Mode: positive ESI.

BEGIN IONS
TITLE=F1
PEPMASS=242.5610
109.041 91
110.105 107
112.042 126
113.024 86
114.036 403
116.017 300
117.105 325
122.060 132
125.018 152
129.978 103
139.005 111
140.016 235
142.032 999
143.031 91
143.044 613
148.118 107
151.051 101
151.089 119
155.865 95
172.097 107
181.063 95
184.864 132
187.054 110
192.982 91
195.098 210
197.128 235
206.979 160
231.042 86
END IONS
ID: Reads as multiply charged ion. This ion alone may not settle the call. (p = 0.90) The spectrum may be mixed. Retention 1.9 min. Collision energy 15.

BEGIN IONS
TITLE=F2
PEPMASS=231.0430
100.022 25
111.001 82 C4H3N2S+
112.023 40
113.017 32
127.035 59
129.028 39
130.052 27
132.900 26
139.033 285 C6H7N2S+
140.032 49
140.039 54
140.117 32
141.067 68 C6H9N2O2+
142.035 27
144.078 24
155.082 22
157.008 31
158.082 31
162.016 26
164.933 24
170.027 30
185.033 330
185.039 999 C7H9N2O2S+
187.038 99
194.991 35
198.063 61
200.075 31
231.043 190 C8H11N2O4S+ precursor
END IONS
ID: Best ion formula, uncertain: C8H11N2O4S+. A better scan would help confirm this. (p = 0.77). Retention 1.9 min. Collision energy 15.
Possible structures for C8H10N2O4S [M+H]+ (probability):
CC(O)C(=O)Nc1nc(CC(=O)O)cs1 (in silico) 0.10
none of these 0.90

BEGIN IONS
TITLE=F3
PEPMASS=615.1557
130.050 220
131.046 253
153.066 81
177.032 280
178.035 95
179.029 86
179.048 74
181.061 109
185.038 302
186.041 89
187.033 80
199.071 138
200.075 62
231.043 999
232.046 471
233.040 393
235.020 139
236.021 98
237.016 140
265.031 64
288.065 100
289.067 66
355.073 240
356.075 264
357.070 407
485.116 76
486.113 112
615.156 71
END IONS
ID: Small ions: 130.050 C5H8NO3+. Retention 2.0 min. Collision energy 15.

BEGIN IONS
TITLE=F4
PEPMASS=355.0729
100.022 126 C4H6NS+
107.994 100
112.040 95 C5H6NO2+
112.086 66
112.090 60
113.035 343 C4H5N2O2+
114.067 105 C4H8N3O+
115.086 93 C5H11N2O+
116.016 323 C4H6NOS+
116.072 56 C5H10NO2+
126.001 56 C5H4NOS+
130.050 425 C5H8NO3+
130.100 48
131.045 999 C4H7N2O3+
131.990 115
131.995 148
144.016 48
158.091 196
159.988 48
160.005 136
162.023 222 C5H8NO3S+
177.033 948 C5H9N2O3S+
178.035 76
179.050 65
189.015 61
189.019 70
235.021 446 C7H11N2O3S2+
236.020 80
END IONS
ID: [M+H]+ of C10H18N4O6S2; a weak lead is Cys-Gly disulfide, NC(CSSCC(N)C(=O)NCC(=O)O)C(=O)NCC(=O)O or something close to it. (p = 0.52). Retention 2.0 min. Collision energy 15.
Possible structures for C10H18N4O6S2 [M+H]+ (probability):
Cys-Gly disulfide, NC(CSSCC(N)C(=O)NCC(=O)O)C(=O)NCC(=O)O 0.36
none of these 0.64

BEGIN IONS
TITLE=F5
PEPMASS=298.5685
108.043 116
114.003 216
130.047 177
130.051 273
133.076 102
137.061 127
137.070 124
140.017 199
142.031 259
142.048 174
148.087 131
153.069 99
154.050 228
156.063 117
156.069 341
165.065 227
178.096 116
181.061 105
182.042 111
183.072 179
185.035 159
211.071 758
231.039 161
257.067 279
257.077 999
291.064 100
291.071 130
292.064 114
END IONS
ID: Reads as multiply charged ion. This ion alone may not settle the call. (p = 0.90). Retention 2.1 min. Collision energy 15.

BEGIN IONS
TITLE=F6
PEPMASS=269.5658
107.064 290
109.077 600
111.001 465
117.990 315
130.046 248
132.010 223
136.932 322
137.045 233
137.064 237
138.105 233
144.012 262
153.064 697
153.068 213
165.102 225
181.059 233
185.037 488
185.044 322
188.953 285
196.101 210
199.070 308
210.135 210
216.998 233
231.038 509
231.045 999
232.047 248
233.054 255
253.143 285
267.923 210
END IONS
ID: Reads as multiply charged ion. This ion alone may not settle the call. (p = 0.90). Retention 2.1 min. Collision energy 15.

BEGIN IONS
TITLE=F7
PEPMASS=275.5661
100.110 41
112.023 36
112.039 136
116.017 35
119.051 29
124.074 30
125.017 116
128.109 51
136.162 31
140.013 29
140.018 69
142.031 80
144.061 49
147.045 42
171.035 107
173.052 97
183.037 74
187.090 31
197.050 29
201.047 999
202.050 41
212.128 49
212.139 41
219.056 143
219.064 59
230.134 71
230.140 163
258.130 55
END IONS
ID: Reads as multiply charged ion. This ion alone may not settle the call. (p = 0.90). Retention 2.1 min. Collision energy 15.

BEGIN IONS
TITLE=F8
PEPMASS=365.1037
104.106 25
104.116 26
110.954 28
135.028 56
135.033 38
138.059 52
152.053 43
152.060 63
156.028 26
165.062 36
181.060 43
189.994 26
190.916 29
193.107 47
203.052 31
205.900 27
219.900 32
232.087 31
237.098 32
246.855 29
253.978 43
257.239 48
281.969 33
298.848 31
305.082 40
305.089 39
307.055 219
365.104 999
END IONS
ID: Neutral losses: C6H10O5 to 203.052. Small ions: 104.106 C5H14NO+. Retention 2.2 min. Collision energy 15.

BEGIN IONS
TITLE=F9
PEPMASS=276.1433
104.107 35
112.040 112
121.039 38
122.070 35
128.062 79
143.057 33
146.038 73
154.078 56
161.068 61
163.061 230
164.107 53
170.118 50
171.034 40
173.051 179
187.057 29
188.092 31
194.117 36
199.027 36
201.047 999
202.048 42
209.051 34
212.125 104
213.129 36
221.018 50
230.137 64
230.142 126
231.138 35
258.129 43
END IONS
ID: Best ion formula, uncertain: C12H22NO6+. This spectrum alone may not be enough to confirm it. Some main peaks are unassigned, so the spectrum may be mixed. Retention 2.3 min. Collision energy 15.

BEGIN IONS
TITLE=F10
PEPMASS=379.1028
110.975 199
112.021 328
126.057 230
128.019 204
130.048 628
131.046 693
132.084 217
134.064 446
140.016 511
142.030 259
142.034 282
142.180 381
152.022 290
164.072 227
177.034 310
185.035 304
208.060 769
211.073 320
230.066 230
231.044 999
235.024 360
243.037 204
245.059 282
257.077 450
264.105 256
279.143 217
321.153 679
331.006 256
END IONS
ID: Reads as multiply charged ion. This ion alone may not settle the call. (p = 0.90). Retention 2.3 min. Collision energy 15.

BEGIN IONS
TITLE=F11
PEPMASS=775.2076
130.049 491 C5H8NO3+
131.046 268 C4H7N2O3+
140.018 116
142.033 119 C6H8NOS+
164.067 136 C4H10N3O4+
177.032 557
192.064 112
194.080 140
231.043 999
232.050 157
235.022 112
238.071 461
243.039 108
243.047 154
256.080 174
288.063 125
355.073 404
421.082 484
422.087 119
484.113 670
550.116 211
550.126 499
551.125 188
613.153 166
739.188 111 C26H39N6O15S2+
757.215 207
775.203 464
775.219 427 C26H43N6O17S2+ precursor
END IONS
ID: Best ion formula, uncertain: C26H43N6O17S2+. (p = 0.59). Retention 2.3 min. Collision energy 15.
Possible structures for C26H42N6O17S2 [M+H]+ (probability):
NC(CCC(=O)NC(CSSCC(NC(=O)CCC(NCC(=O)C(O)C(O)C(O)CO)C(=O)O)C(=O)NCC(=O)O)C(=O)NCC(=O)O)C(=O)O (in silico) 0.17
none of these 0.83

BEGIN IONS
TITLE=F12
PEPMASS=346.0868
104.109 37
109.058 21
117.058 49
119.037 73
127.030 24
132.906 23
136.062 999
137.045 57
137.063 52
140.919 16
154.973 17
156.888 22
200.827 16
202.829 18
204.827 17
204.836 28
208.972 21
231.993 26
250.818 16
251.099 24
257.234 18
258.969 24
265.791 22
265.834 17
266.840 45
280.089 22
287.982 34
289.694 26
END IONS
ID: Reads as multiply charged ion. This ion alone may not settle the call. (p = 0.90). Retention 2.4 min. Collision energy 15.

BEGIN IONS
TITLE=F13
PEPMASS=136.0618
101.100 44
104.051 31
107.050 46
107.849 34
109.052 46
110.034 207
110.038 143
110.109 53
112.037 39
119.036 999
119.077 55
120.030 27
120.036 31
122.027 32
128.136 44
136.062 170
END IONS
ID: Composition C5H6N5+; not identified further. A better scan would help confirm this. Retention 2.5 min. Collision energy 15.

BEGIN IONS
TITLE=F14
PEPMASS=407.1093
113.017 13
136.059 22
136.066 11
140.071 17
154.991 13
156.010 25
158.041 52
158.046 114
159.048 22
176.046 16
180.808 11
185.038 19
191.973 11
227.036 11
231.044 19
234.084 11
252.010 11
254.044 12
272.056 57
284.310 12
284.829 18
297.048 11
344.018 15
362.088 598 C13H17N5NaO4S+
363.092 122
364.083 39
364.093 28
407.109 999 C14H20N6NaO5S+ precursor
END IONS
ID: Likely S-adenosylhomocysteine, Nc1ncnc2c1ncn2C1OC(CSCCC(N)C(=O)O)C(O)C1O (C14H20N6O5S, [M+Na]+). Likely class: 5'-deoxyribonucleosides. (p = 0.78). Retention 2.5 min. Collision energy 15.
Possible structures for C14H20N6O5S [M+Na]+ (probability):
S-adenosylhomocysteine, Nc1ncnc2c1ncn2C1OC(CSCCC(N)C(=O)O)C(O)C1O 0.78
Nc1ccnc2c1nnn2C1OC(CSCCC(N)C(=O)O)C(O)C1O 0.05
none of these 0.17

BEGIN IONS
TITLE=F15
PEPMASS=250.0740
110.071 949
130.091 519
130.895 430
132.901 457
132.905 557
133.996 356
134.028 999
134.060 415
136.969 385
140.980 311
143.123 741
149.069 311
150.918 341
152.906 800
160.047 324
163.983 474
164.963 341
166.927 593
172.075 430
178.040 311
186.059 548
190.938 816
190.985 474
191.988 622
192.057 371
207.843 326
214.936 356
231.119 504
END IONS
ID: Neutral losses: CH2O2 + H2O to 186.059. Small ions: 110.071 C5H8N3+. Possible markers: 110.071 (histidine immonium). Retention 2.6 min. Collision energy 15.

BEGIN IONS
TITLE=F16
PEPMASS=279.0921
114.948 25
116.056 35
129.071 49
136.061 44
154.079 28
166.081 26
170.031 21
171.032 46
171.038 59
173.050 106
173.056 48
182.112 28
183.034 21
189.983 51
190.070 26
199.031 72 C12H8OP+
201.047 999 C12H10OP+ from *P(=O)(c1ccccc1)c1ccccc1
202.044 27
202.050 134
208.972 24
211.119 21
216.893 27
217.011 28
221.021 55
221.121 25
244.740 25
248.088 22
279.091 382 C18H16OP+ precursor
END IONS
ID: Likely Triphenylphosphine oxide, O=P(c1ccccc1)(c1ccccc1)c1ccccc1 (C18H15OP, [M+H]+). Likely class: Benzene and substituted derivatives. (p = 0.81). Retention 2.6 min. Collision energy 15.
Possible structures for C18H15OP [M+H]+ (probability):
Triphenylphosphine oxide, O=P(c1ccccc1)(c1ccccc1)c1ccccc1 0.81
none of these 0.19

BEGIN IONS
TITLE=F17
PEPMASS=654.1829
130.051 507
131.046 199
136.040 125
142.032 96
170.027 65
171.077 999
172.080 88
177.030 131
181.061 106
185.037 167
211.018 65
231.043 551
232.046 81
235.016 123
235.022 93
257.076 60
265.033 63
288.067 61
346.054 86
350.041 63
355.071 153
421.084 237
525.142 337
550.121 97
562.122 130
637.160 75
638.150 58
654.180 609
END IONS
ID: Neutral losses: C5H7NO3 to 525.142. Small ions: 130.051 C5H8NO3+. Retention 2.9 min. Collision energy 15.

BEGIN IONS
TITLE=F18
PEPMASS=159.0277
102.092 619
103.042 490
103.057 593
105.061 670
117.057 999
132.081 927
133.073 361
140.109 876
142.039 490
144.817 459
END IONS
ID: Best ion formula, uncertain: C6H7O5+. A better scan would help confirm this. Some main peaks are unassigned, so the spectrum may be mixed. Retention 2.9 min. Collision energy 15.

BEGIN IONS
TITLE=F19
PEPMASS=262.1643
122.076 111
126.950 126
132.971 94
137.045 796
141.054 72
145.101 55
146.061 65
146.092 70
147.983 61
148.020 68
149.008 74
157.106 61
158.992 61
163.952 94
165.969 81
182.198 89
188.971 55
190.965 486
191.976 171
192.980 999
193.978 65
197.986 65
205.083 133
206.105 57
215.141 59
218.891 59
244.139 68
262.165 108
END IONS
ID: No annotation. Retention 3.0 min. Collision energy 15.

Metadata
Instrument: Waters SYNAPT G2-S
